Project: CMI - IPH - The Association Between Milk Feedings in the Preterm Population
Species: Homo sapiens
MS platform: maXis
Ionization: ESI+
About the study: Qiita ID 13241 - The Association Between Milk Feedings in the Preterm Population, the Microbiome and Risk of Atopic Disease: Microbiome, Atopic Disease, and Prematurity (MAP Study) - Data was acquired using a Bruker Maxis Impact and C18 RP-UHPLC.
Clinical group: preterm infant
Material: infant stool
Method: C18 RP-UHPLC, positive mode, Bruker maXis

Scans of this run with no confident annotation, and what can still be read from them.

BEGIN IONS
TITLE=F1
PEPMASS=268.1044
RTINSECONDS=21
84.9606 4
110.0339 9
123.0798 6
135.0308 12 C5H3N4O+
136.0614 100 C5H6N5+
137.0464 54 C5H5N4O+
138.0484 6
152.0565 64 C5H6N5O+
153.0391 4
209.0800 6
END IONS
[M+H]+ of C10H13N5O4; probably Adenosine, Nc1ncnc2c1ncn2C1OC(CO)C(O)C1O or a near isomer. Estimated probability 0.79.
Chance of each structure for C10H13N5O4 [M+H]+: Adenosine, Nc1ncnc2c1ncn2C1OC(CO)C(O)C1O 39%; other 61%

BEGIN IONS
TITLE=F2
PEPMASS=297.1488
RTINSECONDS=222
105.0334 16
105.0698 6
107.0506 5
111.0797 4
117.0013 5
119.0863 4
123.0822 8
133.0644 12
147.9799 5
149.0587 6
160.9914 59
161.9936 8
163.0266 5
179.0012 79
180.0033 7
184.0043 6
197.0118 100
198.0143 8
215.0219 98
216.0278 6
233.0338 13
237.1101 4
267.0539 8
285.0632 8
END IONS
Best ion formula, uncertain: C19H21O3+. A better scan would help confirm this. Some main peaks are unassigned, so the spectrum may be mixed.

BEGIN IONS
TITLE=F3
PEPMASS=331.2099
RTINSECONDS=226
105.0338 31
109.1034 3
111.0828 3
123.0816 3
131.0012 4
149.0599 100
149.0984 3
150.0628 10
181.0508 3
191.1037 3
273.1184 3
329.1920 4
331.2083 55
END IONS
No confident formula. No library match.

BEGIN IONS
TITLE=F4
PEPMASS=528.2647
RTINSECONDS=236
105.0319 25
126.0213 92 C2H8NO3S+
133.1015 14 C10H13+
135.0802 44 C9H11O+
157.0998 16
159.1178 13 C12H15+
183.1181 15
185.1321 12 C14H17+
197.1309 16
199.1473 20 C15H19+
208.0645 36 C7H14NO4S+
209.1335 46 C16H17+
211.1472 15 C16H19+
213.1631 12 C16H21+
223.1477 18 C17H19+
225.1314 12 C13H21OS+
225.1629 17 C17H21+
227.1429 39 C16H19O+
235.1465 13
241.1583 24 C17H21O+
253.1599 11 C18H21O+
267.1723 15
297.2210 19 C21H29O+
317.2275 22 C24H29+
331.2049 42 C24H27O+
332.2086 26 C16H30NO6+
333.2201 21 C24H29O+
335.2361 100 C24H31O+
336.2404 12
349.2175 28 C24H29O2+
351.2317 29 C24H31O2+
353.2480 22 C24H33O2+
458.2352 12
460.2525 45
474.2350 12
478.2643 27
END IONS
Likely formula C26H41NO8S ([M+H]+, ion C26H42NO8S+). Class: Steroids and steroid derivatives. Estimated probability 0.75.

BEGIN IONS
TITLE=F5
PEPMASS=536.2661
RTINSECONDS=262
148.0041 17 C2H7NNaO3S+
195.0893 11 C10H13NO3+•
197.0760 5
237.1085 5 C11H18NaO4+
321.0928 4 C14H18NaO7+
323.1505 4
337.1078 8 C15H22NaO5S+
365.1389 6 C17H26NaO5S+
375.2325 4
393.2402 9
394.2568 4
411.2521 42
412.2520 10
413.2662 100 C24H38NaO4+
414.2669 30
438.2975 65 C26H41NNaO3+
439.3010 19
455.1862 5
456.3106 92 C26H43NNaO4+
457.3147 32
458.3153 9
473.1894 13
474.3144 7
489.1877 5
491.1941 12
492.1891 5
500.2451 5
518.2527 8 C26H41NNaO6S+
533.2830 4
536.2690 15 precursor
END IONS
Best ion formula, uncertain: C26H43NNaO7S+. Class: Steroids and steroid derivatives. Estimated probability 0.60.

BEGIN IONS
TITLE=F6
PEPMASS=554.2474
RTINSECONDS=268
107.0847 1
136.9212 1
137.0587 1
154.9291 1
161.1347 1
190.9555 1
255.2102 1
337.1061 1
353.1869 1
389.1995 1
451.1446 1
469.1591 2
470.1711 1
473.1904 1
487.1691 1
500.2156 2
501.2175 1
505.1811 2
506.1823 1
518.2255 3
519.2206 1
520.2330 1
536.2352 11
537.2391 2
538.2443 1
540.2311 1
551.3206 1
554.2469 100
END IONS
Losses from the precursor: H2O to 536.2352, 2 H2O to 518.2255, 3 H2O to 500.2156. No confident formula. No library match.

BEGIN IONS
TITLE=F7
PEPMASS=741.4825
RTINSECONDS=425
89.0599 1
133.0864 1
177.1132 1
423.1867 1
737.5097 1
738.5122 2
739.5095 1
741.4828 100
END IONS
By mass alone: 133.0864 C6H13O3+, 89.0599 C4H9O2+. Often a marker: 133.0864 (polyethylene glycol unit), 89.0599 (polyethylene glycol unit); isomers are possible. No confident formula. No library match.

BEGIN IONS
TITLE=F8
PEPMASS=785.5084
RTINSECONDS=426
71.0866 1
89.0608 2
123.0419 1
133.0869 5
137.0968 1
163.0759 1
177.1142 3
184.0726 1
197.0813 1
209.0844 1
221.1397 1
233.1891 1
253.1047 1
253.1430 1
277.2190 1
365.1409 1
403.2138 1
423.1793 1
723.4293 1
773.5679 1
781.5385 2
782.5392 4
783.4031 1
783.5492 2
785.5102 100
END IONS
By mass alone: 137.0968 C9H13O+, 133.0869 C6H13O3+. Often a marker: 133.0869 (polyethylene glycol unit); isomers are possible. No confident formula. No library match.

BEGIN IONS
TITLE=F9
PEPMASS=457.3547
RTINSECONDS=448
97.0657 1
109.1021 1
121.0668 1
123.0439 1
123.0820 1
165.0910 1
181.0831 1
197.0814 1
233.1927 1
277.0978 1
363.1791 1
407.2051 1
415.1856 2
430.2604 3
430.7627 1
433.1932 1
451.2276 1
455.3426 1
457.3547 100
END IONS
By mass alone: 109.1021 C8H13+, 97.0657 C6H9O+. No confident formula. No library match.

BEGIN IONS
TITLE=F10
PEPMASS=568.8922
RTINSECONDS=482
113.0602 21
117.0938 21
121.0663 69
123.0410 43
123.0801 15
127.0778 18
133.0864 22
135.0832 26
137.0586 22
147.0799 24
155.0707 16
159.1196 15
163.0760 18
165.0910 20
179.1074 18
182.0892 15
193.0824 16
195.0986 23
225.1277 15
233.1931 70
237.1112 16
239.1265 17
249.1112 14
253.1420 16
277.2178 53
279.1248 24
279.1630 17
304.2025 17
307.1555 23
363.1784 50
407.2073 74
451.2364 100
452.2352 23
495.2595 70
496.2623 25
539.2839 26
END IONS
By mass alone: 155.0707 C8H11O3+, 133.0864 C6H13O3+, 113.0602 C6H9O2+. Often a marker: 133.0864 (polyethylene glycol unit); isomers are possible. No confident formula. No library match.

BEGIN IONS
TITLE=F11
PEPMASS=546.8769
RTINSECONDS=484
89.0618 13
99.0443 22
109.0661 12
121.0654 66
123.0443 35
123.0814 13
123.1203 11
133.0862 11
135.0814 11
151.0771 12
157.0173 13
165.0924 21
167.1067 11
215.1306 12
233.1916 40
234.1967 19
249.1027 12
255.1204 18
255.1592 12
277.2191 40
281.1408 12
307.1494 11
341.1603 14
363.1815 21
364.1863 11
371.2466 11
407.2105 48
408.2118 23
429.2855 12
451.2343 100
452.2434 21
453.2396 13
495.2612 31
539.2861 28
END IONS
By mass alone: 135.0814 C9H11O+, 133.0862 C6H13O3+, 123.0814 C8H11O+, 121.0654 C8H9O+, 99.0443 C5H7O2+. No confident formula. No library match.

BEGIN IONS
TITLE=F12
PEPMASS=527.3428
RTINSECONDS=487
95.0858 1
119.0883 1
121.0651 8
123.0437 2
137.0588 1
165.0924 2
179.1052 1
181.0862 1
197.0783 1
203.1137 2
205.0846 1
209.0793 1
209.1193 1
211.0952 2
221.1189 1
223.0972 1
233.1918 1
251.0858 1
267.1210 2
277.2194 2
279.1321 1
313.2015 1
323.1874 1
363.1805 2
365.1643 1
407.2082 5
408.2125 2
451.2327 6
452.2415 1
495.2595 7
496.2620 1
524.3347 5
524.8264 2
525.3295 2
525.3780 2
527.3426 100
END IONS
By mass alone: 121.0651 C8H9O+, 95.0858 C7H11+. No confident formula. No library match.
